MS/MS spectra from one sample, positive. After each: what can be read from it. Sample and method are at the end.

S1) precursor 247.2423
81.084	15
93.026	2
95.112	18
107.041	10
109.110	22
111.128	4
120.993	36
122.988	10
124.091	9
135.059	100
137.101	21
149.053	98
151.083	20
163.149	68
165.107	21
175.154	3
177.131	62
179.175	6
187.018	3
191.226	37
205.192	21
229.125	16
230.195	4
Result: Ion formula C18H31+; adduct and structure open. A better scan would help confirm this. Some main peaks are unassigned, so the spectrum may be mixed. tR 26.9 min.

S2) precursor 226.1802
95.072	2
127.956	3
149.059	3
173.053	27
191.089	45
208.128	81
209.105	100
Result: Ion formula C13H24NO2+; adduct and structure open. A better scan would help confirm this. Some main peaks are unassigned, so the spectrum may be mixed. tR 26.8 min.

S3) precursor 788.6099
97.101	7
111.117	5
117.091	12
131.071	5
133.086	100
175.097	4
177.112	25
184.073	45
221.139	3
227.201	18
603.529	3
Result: By mass alone: 133.086 C6H13O3+, 117.091 C6H13O2+, 97.101 C7H13+. Possible markers: 133.086 (polyethylene glycol unit). tR 25.8 min.

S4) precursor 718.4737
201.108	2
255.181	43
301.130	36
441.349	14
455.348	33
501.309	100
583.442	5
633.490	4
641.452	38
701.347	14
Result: Ion formula probably C37H68NO12+. A better scan would help confirm this. tR 26.2 min.

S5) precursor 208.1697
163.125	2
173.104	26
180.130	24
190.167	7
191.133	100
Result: Ion formula C13H22NO+; adduct and structure open. A better scan would help confirm this. Some main peaks are unassigned, so the spectrum may be mixed. tR 26.4 min.

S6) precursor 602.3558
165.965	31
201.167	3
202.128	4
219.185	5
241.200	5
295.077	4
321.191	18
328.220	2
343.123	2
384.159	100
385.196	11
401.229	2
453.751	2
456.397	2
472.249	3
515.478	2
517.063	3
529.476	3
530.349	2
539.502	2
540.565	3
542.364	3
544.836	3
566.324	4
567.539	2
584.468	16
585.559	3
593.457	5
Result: Ion formula C34H49N3NaO5+; adduct and structure open. A better scan would help confirm this. tR 26.0 min.

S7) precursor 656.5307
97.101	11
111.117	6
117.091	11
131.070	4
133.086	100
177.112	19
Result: Tentatively CCCCCCCCCCCCCCCCOCCOCCOCCOCCOCCOCCOCCOCCOCCO or a related isomer (C34H70O10, [M+NH4]+). Class: Organooxygen compounds. tR 27.0 min.
Fragment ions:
117.091 = C6H13O2+
111.117 = C8H15+
97.101 = C7H13+
Chance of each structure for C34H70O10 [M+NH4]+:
0.62 CCCCCCCCCCCCCCCCOCCOCCOCCOCCOCCOCCOCCOCCOCCO
0.38 other

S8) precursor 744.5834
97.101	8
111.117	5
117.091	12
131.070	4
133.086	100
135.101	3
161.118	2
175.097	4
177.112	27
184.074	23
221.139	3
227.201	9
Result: Ion formula probably C38H82NO12+. This spectrum alone may not be enough to confirm it. tR 26.2 min.
Fragment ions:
227.201 = C14H27O2+
184.074 = C9H12O4+•
177.112 = C8H17O4+
133.086 = C6H13O3+
117.091 = C6H13O2+
111.117 = C8H15+
97.101 = C7H13+
Chance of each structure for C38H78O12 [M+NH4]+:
0.23 CCCCCCCCCCCCCCCCOCCOCCOCCOCCOCCOCCOCCOCCOCCOCCOCCO
0.77 other

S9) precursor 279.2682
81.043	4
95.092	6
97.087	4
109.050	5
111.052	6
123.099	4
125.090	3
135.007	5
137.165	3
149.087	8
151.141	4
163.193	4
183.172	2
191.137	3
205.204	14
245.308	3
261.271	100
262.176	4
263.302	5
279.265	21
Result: Ion formula C19H35O+; adduct and structure open. A better scan would help confirm this. Some main peaks are unassigned, so the spectrum may be mixed. tR 27.4 min.

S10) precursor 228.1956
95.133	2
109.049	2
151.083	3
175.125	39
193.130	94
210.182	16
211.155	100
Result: Ion formula probably C13H26NO2+. A better scan would help confirm this. Some main peaks are unassigned, so the spectrum may be mixed. tR 26.7 min.

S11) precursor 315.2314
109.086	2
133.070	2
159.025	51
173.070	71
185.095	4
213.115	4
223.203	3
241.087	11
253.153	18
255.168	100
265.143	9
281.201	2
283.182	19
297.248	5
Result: Ion formula C21H31O2+; adduct and structure open. A better scan would help confirm this. Some main peaks are unassigned, so the spectrum may be mixed. tR 25.8 min.

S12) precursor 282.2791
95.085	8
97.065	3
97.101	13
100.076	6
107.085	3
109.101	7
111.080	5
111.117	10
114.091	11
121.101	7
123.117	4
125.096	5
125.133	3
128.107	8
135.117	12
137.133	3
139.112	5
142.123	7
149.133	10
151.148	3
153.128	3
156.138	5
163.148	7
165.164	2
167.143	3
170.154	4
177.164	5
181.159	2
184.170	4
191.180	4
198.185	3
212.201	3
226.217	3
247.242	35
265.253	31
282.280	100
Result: Tentatively the lipid FA 18:1 amide (C18H35NO, [M+H]+). tR 26.9 min.
Fragment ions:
282.280 = precursor
265.253 = C18H33O+
247.242 = C18H31+
226.217 = C14H28NO+
212.201 = C13H26NO+
198.185 = C12H24NO+
184.170 = C11H22NO+
181.159 = C12H21O+
170.154 = C10H20NO+
167.143 = C11H19O+
165.164 = C12H21+
156.138 = C9H18NO+
153.128 = C10H17O+
151.148 = C11H19+
149.133 = C11H17+
142.123 = C8H16NO+
139.112 = C9H15O+
137.133 = C10H17+
135.117 = C10H15+
128.107 = C7H14NO+
125.133 = C9H17+
125.096 = C8H13O+
123.117 = C9H15+
121.101 = C9H13+
114.091 = C6H12NO+
111.117 = C8H15+
111.080 = C7H11O+
109.101 = C8H13+
107.085 = C8H11+
100.076 = C5H10NO+
97.101 = C7H13+
97.065 = C6H9O+
95.085 = C7H11+

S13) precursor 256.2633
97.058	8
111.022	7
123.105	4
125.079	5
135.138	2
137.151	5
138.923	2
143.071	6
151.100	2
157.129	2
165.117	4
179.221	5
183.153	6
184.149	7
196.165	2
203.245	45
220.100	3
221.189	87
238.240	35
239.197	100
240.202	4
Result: Ion formula probably C16H34NO+. A better scan would help confirm this. tR 26.1 min.

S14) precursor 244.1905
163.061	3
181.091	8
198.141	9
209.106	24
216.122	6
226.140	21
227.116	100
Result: Ion formula probably C13H26NO3+. Some main peaks are unassigned, so the spectrum may be mixed. tR 26.4 min.

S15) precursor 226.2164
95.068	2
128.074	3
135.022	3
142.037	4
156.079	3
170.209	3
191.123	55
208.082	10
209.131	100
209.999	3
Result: Ion formula C14H28NO+; adduct and structure open. A better scan would help confirm this. Some main peaks are unassigned, so the spectrum may be mixed. tR 25.8 min.

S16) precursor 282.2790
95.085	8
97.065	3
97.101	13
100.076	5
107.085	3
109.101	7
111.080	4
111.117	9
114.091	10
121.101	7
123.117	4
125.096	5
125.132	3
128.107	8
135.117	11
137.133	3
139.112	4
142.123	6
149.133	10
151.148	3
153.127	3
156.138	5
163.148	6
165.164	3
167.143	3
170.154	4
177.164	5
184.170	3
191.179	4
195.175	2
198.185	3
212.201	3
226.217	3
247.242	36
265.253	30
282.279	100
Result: Tentatively the lipid FA 18:1 amide (C18H35NO, [M+H]+). tR 25.9 min.
Fragment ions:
282.279 = precursor
265.253 = C18H33O+
247.242 = C18H31+
226.217 = C14H28NO+
212.201 = C13H26NO+
198.185 = C12H24NO+
195.175 = C13H23O+
184.170 = C11H22NO+
170.154 = C10H20NO+
167.143 = C11H19O+
165.164 = C12H21+
156.138 = C9H18NO+
153.127 = C10H17O+
151.148 = C11H19+
149.133 = C11H17+
142.123 = C8H16NO+
139.112 = C9H15O+
137.133 = C10H17+
135.117 = C10H15+
128.107 = C7H14NO+
125.132 = C9H17+
125.096 = C8H13O+
123.117 = C9H15+
121.101 = C9H13+
114.091 = C6H12NO+
111.117 = C8H15+
111.080 = C7H11O+
109.101 = C8H13+
107.085 = C8H11+
100.076 = C5H10NO+
97.101 = C7H13+
97.065 = C6H9O+
95.085 = C7H11+

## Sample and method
Organism: Homo sapiens
Mass spectrometer: LTQ Orbitrap Velos
Study design: Human Calu-3 2B4 lung cells were mock-treated or infected with MERS-CoV variants (icMERS, RFP-reporter, and deletion mutants delta16, delta35, delta4b) and sampled over a time course. Lipid extracts were analysed to study the host lipidome response to infection.
Method: lipidomics, positive mode
Time: 12 hours
Treatment: icMERS-CoV infection
Material: Calu-3 2B4 cells
Project: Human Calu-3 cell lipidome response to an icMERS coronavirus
